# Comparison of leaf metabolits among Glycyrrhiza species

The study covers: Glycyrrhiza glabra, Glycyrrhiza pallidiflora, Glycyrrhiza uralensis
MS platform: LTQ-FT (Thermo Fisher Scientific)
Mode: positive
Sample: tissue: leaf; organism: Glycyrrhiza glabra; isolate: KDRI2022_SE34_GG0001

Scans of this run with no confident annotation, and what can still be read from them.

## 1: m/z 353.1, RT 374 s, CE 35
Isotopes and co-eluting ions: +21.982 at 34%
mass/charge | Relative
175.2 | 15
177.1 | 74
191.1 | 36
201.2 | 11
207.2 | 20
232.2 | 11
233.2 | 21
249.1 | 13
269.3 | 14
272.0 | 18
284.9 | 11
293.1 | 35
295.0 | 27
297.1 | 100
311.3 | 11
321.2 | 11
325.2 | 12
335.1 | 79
Best ion formula, uncertain: C16H21N2O5S+. The call may need more than this one scan.

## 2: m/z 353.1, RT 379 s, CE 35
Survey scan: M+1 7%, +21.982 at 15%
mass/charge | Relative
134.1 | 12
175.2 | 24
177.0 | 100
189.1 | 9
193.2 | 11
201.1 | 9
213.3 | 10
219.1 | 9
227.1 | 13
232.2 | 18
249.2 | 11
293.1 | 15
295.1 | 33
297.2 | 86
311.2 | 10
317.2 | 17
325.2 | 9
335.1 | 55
Best ion formula, uncertain: C16H21N2O5S+. The call may need more than this one scan.

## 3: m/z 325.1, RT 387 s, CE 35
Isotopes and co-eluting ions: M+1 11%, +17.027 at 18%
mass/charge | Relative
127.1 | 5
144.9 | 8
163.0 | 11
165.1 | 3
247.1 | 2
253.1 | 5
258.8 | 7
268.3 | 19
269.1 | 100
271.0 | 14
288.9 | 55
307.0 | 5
Best ion formula, uncertain: C12H21O10+. The call may need more than this one scan.

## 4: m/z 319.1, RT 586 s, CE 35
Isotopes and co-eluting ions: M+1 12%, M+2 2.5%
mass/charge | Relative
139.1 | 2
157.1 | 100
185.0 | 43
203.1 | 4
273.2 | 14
Best ion formula, uncertain: C11H20NaO9+. The call may need more than this one scan. (p = 0.81)

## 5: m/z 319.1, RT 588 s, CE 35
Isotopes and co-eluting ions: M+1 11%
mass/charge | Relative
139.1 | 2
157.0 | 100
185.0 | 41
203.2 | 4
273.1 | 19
Best ion formula, uncertain: C11H20NaO9+. The call may need more than this one scan. (p = 0.81)

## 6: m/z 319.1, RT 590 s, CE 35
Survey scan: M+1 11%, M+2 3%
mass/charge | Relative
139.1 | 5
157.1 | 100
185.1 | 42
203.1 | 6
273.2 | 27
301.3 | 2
Best ion formula, uncertain: C11H20NaO9+. The call may need more than this one scan. (p = 0.80)

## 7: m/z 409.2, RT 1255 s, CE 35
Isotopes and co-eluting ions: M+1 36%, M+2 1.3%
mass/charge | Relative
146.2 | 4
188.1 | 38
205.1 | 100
Best ion formula, uncertain: C22H25N4O4+. The call may need more than this one scan. (p = 0.83).
Ranked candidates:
  0.30 Tryptophan, NC(Cc1c[nH]c2ccccc12)C(=O)O as [2M+H]+
  0.04 NCC(=O)NC(Cc1ccccc1)C(=O)NC(Cc1c[nH]c2ccccc12)C(=O)O as [M+H]+
  0.03 NC(Cc1ccccc1)C(=O)NCC(=O)NC(Cc1c[nH]c2ccccc12)C(=O)O as [M+H]+
  0.63 not listed

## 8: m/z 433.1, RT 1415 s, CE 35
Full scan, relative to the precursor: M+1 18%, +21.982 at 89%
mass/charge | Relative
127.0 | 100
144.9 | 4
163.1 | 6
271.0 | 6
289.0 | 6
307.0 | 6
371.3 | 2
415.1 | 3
Best ion formula, uncertain: C18H25O12+. The call may need more than this one scan.

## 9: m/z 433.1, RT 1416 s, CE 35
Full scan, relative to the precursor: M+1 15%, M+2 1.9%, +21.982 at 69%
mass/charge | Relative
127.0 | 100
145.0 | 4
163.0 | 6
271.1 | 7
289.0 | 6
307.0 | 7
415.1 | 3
Best ion formula, uncertain: C18H25O12+. The call may need more than this one scan. (p = 0.70)

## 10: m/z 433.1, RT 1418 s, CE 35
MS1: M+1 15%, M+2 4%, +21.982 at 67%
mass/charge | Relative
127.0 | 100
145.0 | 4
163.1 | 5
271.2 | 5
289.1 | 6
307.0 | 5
Best ion formula, uncertain: C18H25O12+. The call may need more than this one scan.

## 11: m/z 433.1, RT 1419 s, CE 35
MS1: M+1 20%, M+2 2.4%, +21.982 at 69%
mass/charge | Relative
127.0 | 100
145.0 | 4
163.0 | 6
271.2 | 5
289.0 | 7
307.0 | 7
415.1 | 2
Best ion formula, uncertain: C18H25O12+. The call may need more than this one scan. (p = 0.69)

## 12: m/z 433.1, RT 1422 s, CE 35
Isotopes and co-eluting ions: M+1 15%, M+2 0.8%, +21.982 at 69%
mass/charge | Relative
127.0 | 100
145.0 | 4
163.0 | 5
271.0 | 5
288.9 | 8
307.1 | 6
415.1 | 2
Best ion formula, uncertain: C18H25O12+. The call may need more than this one scan.

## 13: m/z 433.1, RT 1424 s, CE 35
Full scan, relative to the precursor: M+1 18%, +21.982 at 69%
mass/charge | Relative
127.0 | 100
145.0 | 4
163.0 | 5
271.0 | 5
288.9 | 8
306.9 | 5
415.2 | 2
Best ion formula, uncertain: C18H25O12+. The call may need more than this one scan. (p = 0.70)

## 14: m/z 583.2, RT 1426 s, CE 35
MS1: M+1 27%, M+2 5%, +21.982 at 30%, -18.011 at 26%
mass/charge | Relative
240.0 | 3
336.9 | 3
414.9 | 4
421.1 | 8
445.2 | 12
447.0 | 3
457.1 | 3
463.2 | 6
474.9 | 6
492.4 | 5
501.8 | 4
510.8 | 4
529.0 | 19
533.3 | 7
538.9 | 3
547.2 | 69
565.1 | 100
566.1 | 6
Best ion formula, uncertain: C26H31O15+. The call may need more than this one scan.

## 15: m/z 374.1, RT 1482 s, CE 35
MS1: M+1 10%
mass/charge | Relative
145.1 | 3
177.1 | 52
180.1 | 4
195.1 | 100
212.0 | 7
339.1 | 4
Best ion formula, uncertain: C16H24NO9+. The call may need more than this one scan. (p = 0.58).
Ranked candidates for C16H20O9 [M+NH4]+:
  0.26 O=C(O)CC(=O)OCC1OC(OCc2ccccc2)C(O)C(O)C1O
  0.74 not listed
